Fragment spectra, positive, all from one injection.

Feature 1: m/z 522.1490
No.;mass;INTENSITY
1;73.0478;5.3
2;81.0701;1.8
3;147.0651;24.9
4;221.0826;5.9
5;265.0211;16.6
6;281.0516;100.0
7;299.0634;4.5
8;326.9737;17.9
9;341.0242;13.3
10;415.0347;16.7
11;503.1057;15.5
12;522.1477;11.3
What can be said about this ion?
Likely siloxane background ion. (p = 0.95). It comes off at 620 s.

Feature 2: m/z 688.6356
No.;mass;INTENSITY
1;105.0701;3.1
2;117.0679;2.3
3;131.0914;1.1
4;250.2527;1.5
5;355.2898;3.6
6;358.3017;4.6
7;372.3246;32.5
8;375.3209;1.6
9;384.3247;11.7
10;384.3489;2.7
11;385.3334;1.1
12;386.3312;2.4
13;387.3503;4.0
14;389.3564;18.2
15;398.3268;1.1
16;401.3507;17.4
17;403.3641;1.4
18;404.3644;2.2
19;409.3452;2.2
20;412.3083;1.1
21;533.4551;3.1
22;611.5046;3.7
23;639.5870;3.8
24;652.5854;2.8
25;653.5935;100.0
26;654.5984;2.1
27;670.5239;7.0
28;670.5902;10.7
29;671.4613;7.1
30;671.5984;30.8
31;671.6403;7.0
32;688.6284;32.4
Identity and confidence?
Candidate ion formulas, none certain: C43H82N3O3+ (score 0.38, explains 76%). It comes off at 615 s.

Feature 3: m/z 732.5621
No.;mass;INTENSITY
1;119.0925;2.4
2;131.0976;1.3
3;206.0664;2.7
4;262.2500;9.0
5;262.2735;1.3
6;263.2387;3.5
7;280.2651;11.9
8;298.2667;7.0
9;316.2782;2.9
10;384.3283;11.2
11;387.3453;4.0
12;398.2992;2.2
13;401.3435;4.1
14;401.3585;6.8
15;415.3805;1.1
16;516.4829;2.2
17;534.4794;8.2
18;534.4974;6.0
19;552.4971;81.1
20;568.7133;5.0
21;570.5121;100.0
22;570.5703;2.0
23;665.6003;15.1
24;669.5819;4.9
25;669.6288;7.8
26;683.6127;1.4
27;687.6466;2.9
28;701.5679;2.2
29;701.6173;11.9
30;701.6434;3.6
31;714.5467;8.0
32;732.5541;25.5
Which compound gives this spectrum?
Peaks explained: 570.5121 C34H68NO5+, 552.4971 C34H66NO4+, 280.2651 C18H34NO+. Tentatively the lipid HexCer 34:1;O4 (C40H77NO10, [M+H]+). (p = 0.51). It comes off at 621 s.

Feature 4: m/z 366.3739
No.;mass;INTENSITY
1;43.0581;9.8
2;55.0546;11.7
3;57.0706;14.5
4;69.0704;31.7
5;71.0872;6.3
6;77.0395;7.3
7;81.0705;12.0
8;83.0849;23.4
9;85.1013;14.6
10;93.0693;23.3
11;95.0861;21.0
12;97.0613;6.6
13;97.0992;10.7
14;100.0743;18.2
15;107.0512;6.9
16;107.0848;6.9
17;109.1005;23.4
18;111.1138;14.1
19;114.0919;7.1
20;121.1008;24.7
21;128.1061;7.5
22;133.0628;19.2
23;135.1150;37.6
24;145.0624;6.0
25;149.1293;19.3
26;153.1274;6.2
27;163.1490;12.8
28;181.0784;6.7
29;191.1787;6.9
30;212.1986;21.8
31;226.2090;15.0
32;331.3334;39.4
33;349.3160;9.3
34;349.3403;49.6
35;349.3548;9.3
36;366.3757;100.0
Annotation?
Fragment formulas: 331.3334 C24H43+, 121.1008 C9H13+, 109.1005 C8H13+, 69.0704 C5H9+. Tentative composition C24H48NO+. (p = 0.79). It comes off at 612 s.

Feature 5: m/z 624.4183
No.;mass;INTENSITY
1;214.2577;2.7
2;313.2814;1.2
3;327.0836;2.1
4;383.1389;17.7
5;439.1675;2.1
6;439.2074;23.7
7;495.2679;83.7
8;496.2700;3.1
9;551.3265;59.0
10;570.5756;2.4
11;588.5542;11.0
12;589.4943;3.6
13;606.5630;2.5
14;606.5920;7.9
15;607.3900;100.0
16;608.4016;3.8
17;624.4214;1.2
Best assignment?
Fragments: 607.3900 C38H56O4P+, 551.3265 C34H48O4P+, 495.2679 C30H40O4P+, 439.2074 C26H32O4P+. Tentative composition C38H59NO4P+. (p = 0.64). It comes off at 623 s.
Chance of each structure for C38H55O4P [M+NH4]+: CC(C)(C)c1ccc(OP(=O)(Oc2ccc(C(C)(C)C)cc2C(C)(C)C)Oc2ccc(C(C)(C)C)cc2C(C)(C)C)cc1 (in silico), p=0.15 | something else, p=0.85

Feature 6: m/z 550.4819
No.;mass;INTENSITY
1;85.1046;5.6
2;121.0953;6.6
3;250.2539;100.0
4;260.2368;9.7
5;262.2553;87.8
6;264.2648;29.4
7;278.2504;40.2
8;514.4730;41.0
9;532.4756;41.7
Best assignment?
Main product ions: 532.4756 C34H62NO3+, 278.2504 C18H32NO+, 262.2553 C18H32N+, 260.2368 C18H30N+, 250.2539 C17H32N+. C34H64NO4+; most likely C34H63NO4 as [M+H]+. No structure assigned. (p = 0.87). It comes off at 626 s.

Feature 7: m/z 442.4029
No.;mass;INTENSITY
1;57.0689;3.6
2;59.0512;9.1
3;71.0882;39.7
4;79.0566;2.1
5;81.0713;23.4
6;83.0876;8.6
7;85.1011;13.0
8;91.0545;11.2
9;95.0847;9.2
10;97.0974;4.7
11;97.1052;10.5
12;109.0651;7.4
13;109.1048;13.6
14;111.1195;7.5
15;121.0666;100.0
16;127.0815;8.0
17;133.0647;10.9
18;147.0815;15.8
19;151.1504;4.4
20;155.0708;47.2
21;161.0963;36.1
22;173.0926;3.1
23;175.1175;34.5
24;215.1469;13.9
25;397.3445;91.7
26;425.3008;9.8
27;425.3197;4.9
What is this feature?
Tentative composition C30H52NO+. A better scan would help confirm this. Some main peaks are unassigned, so the spectrum may be mixed. It comes off at 612 s.

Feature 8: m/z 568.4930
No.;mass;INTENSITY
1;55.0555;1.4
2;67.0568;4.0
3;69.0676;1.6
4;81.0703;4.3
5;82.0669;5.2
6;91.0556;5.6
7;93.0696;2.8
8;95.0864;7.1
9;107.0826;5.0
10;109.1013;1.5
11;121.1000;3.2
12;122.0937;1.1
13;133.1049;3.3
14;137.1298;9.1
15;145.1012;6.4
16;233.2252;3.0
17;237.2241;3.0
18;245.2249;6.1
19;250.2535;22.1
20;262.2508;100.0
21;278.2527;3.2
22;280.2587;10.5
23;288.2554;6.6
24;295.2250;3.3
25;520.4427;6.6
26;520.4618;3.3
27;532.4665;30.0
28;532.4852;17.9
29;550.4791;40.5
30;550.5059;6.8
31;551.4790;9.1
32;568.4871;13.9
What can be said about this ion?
Assigned ions: 550.4791 C34H64NO4+, 262.2508 C18H32N+, 250.2535 C17H32N+, 95.0864 C7H11+. Tentatively the lipid Cer 34:2;O4 (C34H65NO5, [M+H]+). (p = 0.93). It comes off at 625 s.

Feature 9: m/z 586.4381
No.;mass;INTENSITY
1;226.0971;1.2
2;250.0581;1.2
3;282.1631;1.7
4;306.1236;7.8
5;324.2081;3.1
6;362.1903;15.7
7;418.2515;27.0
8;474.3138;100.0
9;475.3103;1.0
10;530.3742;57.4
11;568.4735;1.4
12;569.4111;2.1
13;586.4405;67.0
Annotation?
Assigned ions: 530.3742 C32H53NO3P+, 474.3138 C28H45NO3P+, 418.2515 C24H37NO3P+, 362.1903 C20H29NO3P+. C36H61NO3P+; most likely C36H60NO3P as [M+H]+. No structure assigned. Class: Benzene and substituted derivatives. (p = 0.82). It comes off at 628 s.
Chance of each structure for C36H60NO3P [M+H]+: CCCCN(CCCC)P(=O)(Oc1ccc(C(C)(C)C)cc1C(C)(C)C)Oc1ccc(C(C)(C)C)cc1C(C)(C)C (in silico), p=0.11 | CC(C)(C)c1cc(C(C)(C)C)c(OP(N)(=O)Oc2c(C(C)(C)C)cc(C(C)(C)C)cc2C(C)(C)C)c(C(C)(C)C)c1 (in silico), p=0.03 | something else, p=0.86

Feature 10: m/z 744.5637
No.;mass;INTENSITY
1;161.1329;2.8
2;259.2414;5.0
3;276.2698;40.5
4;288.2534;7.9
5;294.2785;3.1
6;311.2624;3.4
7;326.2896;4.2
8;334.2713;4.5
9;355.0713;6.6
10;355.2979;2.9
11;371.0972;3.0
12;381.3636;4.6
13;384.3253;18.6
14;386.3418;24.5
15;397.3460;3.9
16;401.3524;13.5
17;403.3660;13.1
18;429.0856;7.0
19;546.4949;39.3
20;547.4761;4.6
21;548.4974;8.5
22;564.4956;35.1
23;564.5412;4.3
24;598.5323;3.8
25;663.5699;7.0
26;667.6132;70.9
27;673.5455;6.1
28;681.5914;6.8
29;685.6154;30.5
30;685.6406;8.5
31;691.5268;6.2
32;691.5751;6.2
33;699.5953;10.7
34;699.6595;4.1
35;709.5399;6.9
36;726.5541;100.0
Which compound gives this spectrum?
Peaks explained: 726.5541 C41H76NO9+, 564.4956 C35H66NO4+, 386.3418 C26H44NO+, 384.3253 C26H42NO+, 288.2534 C16H34NO3+, 276.2698 C19H34N+. C41H78NO10+; most likely C41H77NO10 as [M+H]+. No structure assigned. (p = 0.87). It comes off at 618 s.

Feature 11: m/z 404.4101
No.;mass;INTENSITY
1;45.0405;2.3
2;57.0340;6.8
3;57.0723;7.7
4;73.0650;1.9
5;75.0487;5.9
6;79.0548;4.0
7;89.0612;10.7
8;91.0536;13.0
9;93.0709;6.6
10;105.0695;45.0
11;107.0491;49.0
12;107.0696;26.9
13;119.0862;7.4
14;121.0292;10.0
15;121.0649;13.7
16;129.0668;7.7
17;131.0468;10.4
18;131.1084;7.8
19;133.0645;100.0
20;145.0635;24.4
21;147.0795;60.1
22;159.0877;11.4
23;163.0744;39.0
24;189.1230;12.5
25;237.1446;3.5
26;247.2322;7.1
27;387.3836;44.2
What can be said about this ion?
Neutral losses: NH3 to 387.3836. Fragments with one fitting formula: 119.0862 C9H11+, 107.0696 C4H11O3+, 93.0709 C7H9+, 89.0612 C4H9O2+, 57.0340 C3H5O+. It comes off at 619 s.

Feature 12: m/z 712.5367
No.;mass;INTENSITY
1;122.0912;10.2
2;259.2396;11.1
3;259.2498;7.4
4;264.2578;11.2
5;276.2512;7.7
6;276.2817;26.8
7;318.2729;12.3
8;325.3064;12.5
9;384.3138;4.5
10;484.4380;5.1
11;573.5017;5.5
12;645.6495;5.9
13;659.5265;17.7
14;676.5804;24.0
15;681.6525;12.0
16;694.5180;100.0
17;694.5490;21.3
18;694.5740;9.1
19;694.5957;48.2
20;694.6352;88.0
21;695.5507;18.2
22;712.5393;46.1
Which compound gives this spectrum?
Tentative composition C40H74NO9+. A better scan would help confirm this. It comes off at 617 s.

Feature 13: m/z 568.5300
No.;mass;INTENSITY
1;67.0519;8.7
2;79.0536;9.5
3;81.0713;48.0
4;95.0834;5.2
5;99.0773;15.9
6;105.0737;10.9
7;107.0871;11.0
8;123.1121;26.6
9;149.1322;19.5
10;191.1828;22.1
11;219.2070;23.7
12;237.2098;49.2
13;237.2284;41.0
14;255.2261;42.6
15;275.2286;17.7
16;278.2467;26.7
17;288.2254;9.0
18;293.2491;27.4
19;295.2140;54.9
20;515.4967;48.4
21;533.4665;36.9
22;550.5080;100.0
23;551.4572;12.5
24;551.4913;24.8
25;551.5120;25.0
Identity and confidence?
Fragments: 293.2491 C19H33O2+, 278.2467 C18H32NO+, 81.0713 C6H9+. Tentative composition C35H70NO4+. It comes off at 615 s.

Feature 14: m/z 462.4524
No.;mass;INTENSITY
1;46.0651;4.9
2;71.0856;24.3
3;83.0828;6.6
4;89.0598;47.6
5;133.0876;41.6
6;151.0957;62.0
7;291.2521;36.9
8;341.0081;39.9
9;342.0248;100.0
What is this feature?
Fragments: 291.2521 C16H35O4+, 151.0957 C6H15O4+, 71.0856 C5H11+. Tentative composition C27H60NO4+. (p = 0.57). It comes off at 621 s.
Chance of each structure for C27H56O4 [M+NH4]+: 2-[2-(2-henicosoxyethoxy)ethoxy]ethanol, CCCCCCCCCCCCCCCCCCCCCOCCOCCOCCO, p=0.20 | 1-[2-[2-(2-pentoxyethoxy)ethoxy]ethoxy]hexadecane, CCCCCCCCCCCCCCCCOCCOCCOCCOCCCCC, p=0.05 | something else, p=0.75

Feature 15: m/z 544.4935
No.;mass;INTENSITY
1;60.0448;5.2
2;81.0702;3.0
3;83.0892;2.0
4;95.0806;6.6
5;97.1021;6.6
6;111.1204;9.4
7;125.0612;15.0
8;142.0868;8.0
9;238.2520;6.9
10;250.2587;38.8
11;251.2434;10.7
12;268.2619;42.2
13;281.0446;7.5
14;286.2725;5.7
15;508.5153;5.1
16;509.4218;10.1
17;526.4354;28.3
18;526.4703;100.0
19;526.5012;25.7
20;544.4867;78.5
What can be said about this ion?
Fragments with one fitting formula: 125.0612 C7H9O2+, 97.1021 C7H13+, 60.0448 C2H6NO+. It comes off at 616 s.

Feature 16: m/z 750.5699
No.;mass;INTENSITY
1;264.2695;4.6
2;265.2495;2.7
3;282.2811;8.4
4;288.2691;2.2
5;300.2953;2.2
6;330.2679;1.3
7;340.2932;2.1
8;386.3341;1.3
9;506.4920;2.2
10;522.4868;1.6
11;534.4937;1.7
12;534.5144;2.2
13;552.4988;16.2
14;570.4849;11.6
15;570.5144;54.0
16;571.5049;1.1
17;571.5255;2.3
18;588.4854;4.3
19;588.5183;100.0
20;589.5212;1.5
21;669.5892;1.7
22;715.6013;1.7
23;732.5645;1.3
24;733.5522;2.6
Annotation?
Peaks explained: 588.5183 C34H70NO6+, 570.5144 C34H68NO5+, 570.4849 C37H64NO3+, 552.4988 C34H66NO4+. Tentatively the lipid HexCer 34:0;O5 (C40H79NO11, [M+H]+). (p = 0.79). It comes off at 620 s.

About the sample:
Source given for the study: unidentified soil organisms
Acquired on: TripleTOF 5600
Sample: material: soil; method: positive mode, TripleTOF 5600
Dataset: Nitrogen deposition soil samples
Accession: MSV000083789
